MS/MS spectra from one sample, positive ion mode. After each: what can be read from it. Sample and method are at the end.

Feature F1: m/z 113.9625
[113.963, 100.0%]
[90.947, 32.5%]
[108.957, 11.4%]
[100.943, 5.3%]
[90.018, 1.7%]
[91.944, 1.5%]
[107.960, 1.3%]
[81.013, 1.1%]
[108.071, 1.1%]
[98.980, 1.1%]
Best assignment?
Likely inorganic or metal-containing ion. A better scan would help confirm this. Observed at 885 s.

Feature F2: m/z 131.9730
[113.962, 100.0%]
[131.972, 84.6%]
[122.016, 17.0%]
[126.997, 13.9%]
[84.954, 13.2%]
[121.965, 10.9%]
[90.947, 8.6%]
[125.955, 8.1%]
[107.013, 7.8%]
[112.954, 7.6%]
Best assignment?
Reads as iron adduct ion (FeC2H6NO2+). A better scan would help confirm this. Observed at 885 s.

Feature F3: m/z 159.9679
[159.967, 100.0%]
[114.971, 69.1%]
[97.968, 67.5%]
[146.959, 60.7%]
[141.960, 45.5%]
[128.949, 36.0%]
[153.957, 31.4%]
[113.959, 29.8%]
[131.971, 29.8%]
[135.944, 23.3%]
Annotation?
Likely inorganic or metal-containing ion. Observed at 885 s.

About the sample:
Species: Citrus sinensis
Mass spectrometer: maXis 4G
Preparation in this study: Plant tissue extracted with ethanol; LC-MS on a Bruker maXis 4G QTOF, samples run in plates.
This injection: hlb disease rating: 3; material: Roots; strain: Temple; genotype: rootstock: Cleopatra Mandarin
Project: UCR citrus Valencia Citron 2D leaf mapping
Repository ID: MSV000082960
